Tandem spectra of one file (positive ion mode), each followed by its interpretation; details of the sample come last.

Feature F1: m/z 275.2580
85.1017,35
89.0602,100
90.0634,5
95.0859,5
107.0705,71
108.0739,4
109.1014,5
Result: [M+H]+ of C16H34O3; probably 2-(2-dodecoxyethoxy)ethanol, CCCCCCCCCCCCOCCOCCO or a near isomer. Estimated probability 0.74. Observed at 421 s.
Candidates for C16H34O3 [M+H]+, with the chance of each: 0.74 2-(2-dodecoxyethoxy)ethanol, CCCCCCCCCCCCOCCOCCO; 0.26 not listed
Peaks: 85.1017 C6H13+ (loss of C10H22O3); 95.0859 C7H11+ (loss of C9H24O3); 107.0705 C4H11O3+ (loss of C12H24); 109.1014 C8H13+ (loss of C8H22O3)

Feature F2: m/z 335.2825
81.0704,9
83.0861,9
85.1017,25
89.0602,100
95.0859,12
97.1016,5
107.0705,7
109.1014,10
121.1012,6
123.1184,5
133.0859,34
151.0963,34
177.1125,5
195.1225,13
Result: By mass alone: 133.0859 C6H13O3+, 121.1012 C9H13+, 109.1014 C8H13+, 107.0705 C4H11O3+, 97.1016 C7H13+, 95.0859 C7H11+, 89.0602 C4H9O2+, 85.1017 C6H13+, 83.0861 C6H11+, 81.0704 C6H9+. Observed at 412 s.

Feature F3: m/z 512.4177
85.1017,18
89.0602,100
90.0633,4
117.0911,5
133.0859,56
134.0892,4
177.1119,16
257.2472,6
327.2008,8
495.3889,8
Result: [M+NH4]+ of C26H54O8; probably Dodecylheptaglycol, CCCCCCCCCCCCOCCOCCOCCOCCOCCOCCOCCO or a near isomer. Likely class: Organooxygen compounds. Estimated probability 0.70. Observed at 415 s.
Candidates for C26H54O8 [M+NH4]+, with the chance of each: 0.70 Dodecylheptaglycol, CCCCCCCCCCCCOCCOCCOCCOCCOCCOCCOCCO; 0.30 not listed
Peaks: 85.1017 C6H13+; 89.0602 C4H9O2+; 117.0911 C6H13O2+; 133.0859 C6H13O3+; 177.1119 C8H17O4+; 257.2472 C16H33O2+; 327.2008 C14H31O8+ (loss of C12H27N); 495.3889 C26H55O8+ (loss of NH3)

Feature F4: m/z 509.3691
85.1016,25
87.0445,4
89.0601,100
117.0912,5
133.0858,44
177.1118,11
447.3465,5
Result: Best ion formula, uncertain: C26H53O9+. Estimated probability 0.67. Observed at 428 s.
Peaks: 85.1016 C6H13+; 87.0445 C4H7O2+; 89.0601 C4H9O2+; 117.0912 C6H13O2+; 133.0858 C6H13O3+; 177.1118 C8H17O4+

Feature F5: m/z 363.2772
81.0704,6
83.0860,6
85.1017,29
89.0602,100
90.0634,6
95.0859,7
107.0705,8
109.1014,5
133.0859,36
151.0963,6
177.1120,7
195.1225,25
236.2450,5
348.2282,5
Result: By mass alone: 133.0859 C6H13O3+, 107.0705 C4H11O3+, 95.0859 C7H11+, 89.0602 C4H9O2+, 85.1017 C6H13+, 83.0860 C6H11+, 81.0704 C6H9+. Observed at 414 s.

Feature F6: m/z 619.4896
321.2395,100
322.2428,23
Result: Best ion formula, uncertain: C36H68NaO6+. Estimated probability 0.82. Observed at 427 s.
Peaks: 321.2395 C18H34NaO3+

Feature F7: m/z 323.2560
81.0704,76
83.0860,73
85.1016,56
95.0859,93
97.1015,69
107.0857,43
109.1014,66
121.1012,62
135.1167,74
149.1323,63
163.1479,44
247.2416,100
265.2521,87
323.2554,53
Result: Best ion formula, uncertain: C18H36NaO3+. Estimated probability 0.78. Observed at 405 s.
Peaks: 81.0704 C6H9+; 83.0860 C6H11+; 85.1016 C6H13+; 95.0859 C7H11+; 97.1015 C7H13+; 107.0857 C8H11+; 109.1014 C8H13+; 121.1012 C9H13+; 135.1167 C10H15+ (loss of C8H21NaO3); 149.1323 C11H17+ (loss of C7H19NaO3); 163.1479 C12H19+ (loss of C6H17NaO3); 247.2416 C18H31+ (loss of H5NaO3); 265.2521 C18H33O+ (loss of H3NaO2); 323.2554 C18H36NaO3+ precursor

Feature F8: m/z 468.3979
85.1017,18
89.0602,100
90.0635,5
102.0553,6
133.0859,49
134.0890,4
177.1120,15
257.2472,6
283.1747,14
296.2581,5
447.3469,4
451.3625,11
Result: By mass alone: 133.0859 C6H13O3+, 102.0553 C4H8NO2+, 89.0602 C4H9O2+, 85.1017 C6H13+. Observed at 416 s.

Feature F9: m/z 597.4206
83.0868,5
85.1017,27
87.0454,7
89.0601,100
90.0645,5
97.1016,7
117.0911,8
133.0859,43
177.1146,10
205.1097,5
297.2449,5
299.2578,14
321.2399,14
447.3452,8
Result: Likely formula C30H60O11 ([M+H]+, ion C30H61O11+). Estimated probability 0.80. Observed at 424 s.
Peaks: 85.1017 C6H13+; 89.0601 C4H9O2+; 97.1016 C7H13+; 117.0911 C6H13O2+; 133.0859 C6H13O3+; 299.2578 C18H35O3+

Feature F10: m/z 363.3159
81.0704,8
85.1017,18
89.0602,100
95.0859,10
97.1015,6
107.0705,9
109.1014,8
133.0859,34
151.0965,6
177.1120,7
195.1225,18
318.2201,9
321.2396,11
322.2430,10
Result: By mass alone: 133.0859 C6H13O3+, 109.1014 C8H13+, 107.0705 C4H11O3+, 97.1015 C7H13+, 95.0859 C7H11+, 89.0602 C4H9O2+, 85.1017 C6H13+, 81.0704 C6H9+. Observed at 421 s.

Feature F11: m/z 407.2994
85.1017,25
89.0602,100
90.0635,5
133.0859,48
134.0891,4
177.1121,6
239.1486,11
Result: Best ion formula, uncertain: C21H43O7+. Estimated probability 0.69. Observed at 411 s.
Peaks: 85.1017 C6H13+; 89.0602 C4H9O2+; 133.0859 C6H13O3+; 177.1121 C8H17O4+; 239.1486 C10H23O6+ (loss of C11H20O)

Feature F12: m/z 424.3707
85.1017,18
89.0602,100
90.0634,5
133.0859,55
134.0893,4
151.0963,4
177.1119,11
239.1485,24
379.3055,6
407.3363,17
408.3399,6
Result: By mass alone: 133.0859 C6H13O3+, 89.0602 C4H9O2+, 85.1017 C6H13+. Observed at 419 s.

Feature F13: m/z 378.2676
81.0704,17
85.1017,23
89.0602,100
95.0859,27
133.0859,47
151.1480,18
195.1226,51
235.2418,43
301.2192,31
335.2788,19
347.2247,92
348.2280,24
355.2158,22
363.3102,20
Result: By mass alone: 151.1480 C11H19+, 133.0859 C6H13O3+, 95.0859 C7H11+, 89.0602 C4H9O2+, 85.1017 C6H13+, 81.0704 C6H9+. Observed at 420 s.

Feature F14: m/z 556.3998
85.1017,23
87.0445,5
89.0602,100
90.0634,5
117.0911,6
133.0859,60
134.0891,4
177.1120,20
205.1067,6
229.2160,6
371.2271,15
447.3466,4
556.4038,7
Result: By mass alone: 133.0859 C6H13O3+, 117.0911 C6H13O2+, 89.0602 C4H9O2+, 87.0445 C4H7O2+, 85.1017 C6H13+. Observed at 407 s.

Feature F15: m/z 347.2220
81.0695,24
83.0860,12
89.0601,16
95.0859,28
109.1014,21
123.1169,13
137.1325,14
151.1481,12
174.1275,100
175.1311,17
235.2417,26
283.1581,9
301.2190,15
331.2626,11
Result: Best ion formula, uncertain: C21H31O4+. Observed at 415 s.

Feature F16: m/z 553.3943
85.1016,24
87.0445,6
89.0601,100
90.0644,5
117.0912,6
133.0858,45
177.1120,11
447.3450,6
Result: Best ion formula, uncertain: C28H57O10+. Estimated probability 0.80. Observed at 427 s.
Peaks: 85.1016 C6H13+; 87.0445 C4H7O2+; 89.0601 C4H9O2+; 117.0912 C6H13O2+; 133.0858 C6H13O3+; 177.1120 C8H17O4+

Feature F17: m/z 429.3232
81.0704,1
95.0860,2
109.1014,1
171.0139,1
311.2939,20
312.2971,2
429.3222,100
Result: By mass alone: 109.1014 C8H13+, 95.0860 C7H11+, 81.0704 C6H9+. Observed at 418 s.

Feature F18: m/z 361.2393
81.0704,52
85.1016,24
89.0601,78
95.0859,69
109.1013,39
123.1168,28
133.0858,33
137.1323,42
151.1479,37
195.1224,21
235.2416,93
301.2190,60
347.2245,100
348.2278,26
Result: Losses from the precursor: C2H4O2 to 301.2190. By mass alone: 151.1479 C11H19+, 137.1323 C10H17+, 109.1013 C8H13+, 95.0859 C7H11+, 89.0601 C4H9O2+, 85.1016 C6H13+, 81.0704 C6H9+. Candidate ion formulas, none certain: C19H37O4S+ (score 0.11, explains 82%). Observed at 415 s.

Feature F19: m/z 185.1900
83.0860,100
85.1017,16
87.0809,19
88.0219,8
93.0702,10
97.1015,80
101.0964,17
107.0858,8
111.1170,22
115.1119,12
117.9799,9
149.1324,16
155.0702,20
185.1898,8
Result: Likely formula C12H24O ([M+H]+, ion C12H25O+). Estimated probability 0.87. Observed at 423 s.
Peaks: 83.0860 C6H11+ (loss of C6H14O); 85.1017 C6H13+ (loss of C6H12O); 87.0809 C5H11O+ (loss of C7H14); 97.1015 C7H13+ (loss of C5H12O); 101.0964 C6H13O+ (loss of C6H12); 111.1170 C8H15+ (loss of C4H10O); 115.1119 C7H15O+ (loss of C5H10); 185.1898 C12H25O+ precursor

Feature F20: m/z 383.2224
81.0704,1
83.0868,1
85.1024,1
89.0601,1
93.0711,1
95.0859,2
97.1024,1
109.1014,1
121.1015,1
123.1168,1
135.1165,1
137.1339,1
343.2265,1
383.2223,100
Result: Best ion formula, uncertain: C24H31O4+. Estimated probability 0.63. Observed at 418 s.
Peaks: 81.0704 C6H9+; 95.0859 C7H11+; 109.1014 C8H13+; 121.1015 C9H13+; 135.1165 C10H15+; 383.2223 C24H31O4+ precursor

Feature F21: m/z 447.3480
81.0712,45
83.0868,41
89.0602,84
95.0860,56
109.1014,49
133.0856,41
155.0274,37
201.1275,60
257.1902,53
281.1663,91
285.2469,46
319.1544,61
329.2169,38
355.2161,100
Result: By mass alone: 109.1014 C8H13+, 95.0860 C7H11+, 89.0602 C4H9O2+. Observed at 423 s.

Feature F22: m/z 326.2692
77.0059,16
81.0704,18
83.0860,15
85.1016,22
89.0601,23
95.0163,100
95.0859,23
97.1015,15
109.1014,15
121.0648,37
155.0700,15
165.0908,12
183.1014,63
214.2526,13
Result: Likely formula C19H32O3 ([M+NH4]+, ion C19H36NO3+). Estimated probability 0.78. Observed at 409 s.
Peaks: 81.0704 C6H9+; 83.0860 C6H11+; 85.1016 C6H13+; 95.0859 C7H11+; 97.1015 C7H13+; 109.1014 C8H13+; 121.0648 C8H9O+; 155.0700 C8H11O3+ (loss of C11H25N); 165.0908 C10H13O2+ (loss of C9H23NO); 183.1014 C10H15O3+ (loss of C9H21N); 214.2526 C14H32N+ (loss of C5H4O3)

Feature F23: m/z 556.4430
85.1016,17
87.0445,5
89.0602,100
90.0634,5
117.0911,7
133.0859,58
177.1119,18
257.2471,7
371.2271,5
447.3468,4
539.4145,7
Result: Tentatively Octaethylene glycol monododecyl ether, CCCCCCCCCCCCOCCOCCOCCOCCOCCOCCOCCOCCO or a related isomer (C28H58O9, [M+NH4]+). Estimated probability 0.58. Observed at 414 s.
Candidates for C28H58O9 [M+NH4]+, with the chance of each: 0.58 Octaethylene glycol monododecyl ether, CCCCCCCCCCCCOCCOCCOCCOCCOCCOCCOCCOCCO; 0.42 not listed
Peaks: 85.1016 C6H13+; 87.0445 C4H7O2+; 89.0602 C4H9O2+; 117.0911 C6H13O2+; 133.0859 C6H13O3+; 177.1119 C8H17O4+; 257.2471 C16H33O2+; 371.2271 C16H35O9+ (loss of C12H27N); 539.4145 C28H59O9+ (loss of NH3)

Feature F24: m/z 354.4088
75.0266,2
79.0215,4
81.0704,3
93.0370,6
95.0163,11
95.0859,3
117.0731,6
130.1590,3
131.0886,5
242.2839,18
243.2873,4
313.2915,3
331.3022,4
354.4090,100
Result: Composition C24H52N+; not identified further. Observed at 412 s.

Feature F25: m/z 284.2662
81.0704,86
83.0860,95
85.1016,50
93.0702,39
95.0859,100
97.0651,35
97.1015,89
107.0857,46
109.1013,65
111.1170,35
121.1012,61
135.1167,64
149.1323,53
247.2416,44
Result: Composition C18H35O2+; not identified further. What was isolated is the M+1 isotope of that ion. Estimated probability 0.97. Observed at 422 s.

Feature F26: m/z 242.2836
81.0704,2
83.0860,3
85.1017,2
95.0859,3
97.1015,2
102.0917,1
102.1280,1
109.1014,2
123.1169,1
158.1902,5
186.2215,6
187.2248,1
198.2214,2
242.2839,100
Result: Best ion formula, uncertain: C16H36N+. Estimated probability 0.85. Observed at 417 s.
Peaks: 83.0860 C6H11+ (loss of C10H25N); 85.1017 C6H13+ (loss of C10H23N); 97.1015 C7H13+ (loss of C9H23N); 102.1280 C6H16N+ (loss of C10H20); 158.1902 C10H24N+ (loss of C6H12); 186.2215 C12H28N+ (loss of C4H8); 198.2214 C13H28N+ (loss of C3H8); 242.2839 C16H36N+ precursor

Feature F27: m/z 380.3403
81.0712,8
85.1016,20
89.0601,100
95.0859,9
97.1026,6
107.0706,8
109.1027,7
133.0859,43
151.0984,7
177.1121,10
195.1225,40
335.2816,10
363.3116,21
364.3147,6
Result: By mass alone: 151.0984 C7H11N4+, 133.0859 C6H13O3+, 107.0706 C4H11O3+, 95.0859 C7H11+, 89.0601 C4H9O2+, 85.1016 C6H13+. Observed at 424 s.

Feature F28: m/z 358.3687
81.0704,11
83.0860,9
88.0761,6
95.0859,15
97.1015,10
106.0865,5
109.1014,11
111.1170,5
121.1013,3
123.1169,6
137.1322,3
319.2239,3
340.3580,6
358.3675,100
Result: Losses from the precursor: H2O to 340.3580. Candidate ion formulas, none certain: C22H48NO2+ (score 0.87, explains 87%). If right, neutral C22H47NO2, [M+H]+. Under C22H48NO2+: peaks explained: 340.3580 C22H46NO+, 137.1322 C10H17+, 121.1013 C9H13+, 111.1170 C8H15+, 109.1014 C8H13+, 106.0865 C4H12NO2+, 97.1015 C7H13+, 95.0859 C7H11+, 88.0761 C4H10NO+, 83.0860 C6H11+, 81.0704 C6H9+. Observed at 405 s.

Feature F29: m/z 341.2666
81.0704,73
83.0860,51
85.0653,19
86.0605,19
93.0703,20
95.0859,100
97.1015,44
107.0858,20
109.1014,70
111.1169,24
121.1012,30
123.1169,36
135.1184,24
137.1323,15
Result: By mass alone: 137.1323 C10H17+, 121.1012 C9H13+, 111.1169 C8H15+, 109.1014 C8H13+, 107.0858 C8H11+, 97.1015 C7H13+, 95.0859 C7H11+, 93.0703 C7H9+, 86.0605 C4H8NO+, 85.0653 C5H9O+, 83.0860 C6H11+, 81.0704 C6H9+. Observed at 424 s.

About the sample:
MS platform: Q Exactive
Study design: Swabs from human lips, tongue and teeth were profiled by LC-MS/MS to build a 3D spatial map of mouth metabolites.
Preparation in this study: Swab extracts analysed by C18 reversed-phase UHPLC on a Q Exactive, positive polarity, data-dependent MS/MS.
Run type: standard
Method: C18 RP-UHPLC, Q Exactive, positive mode
Study: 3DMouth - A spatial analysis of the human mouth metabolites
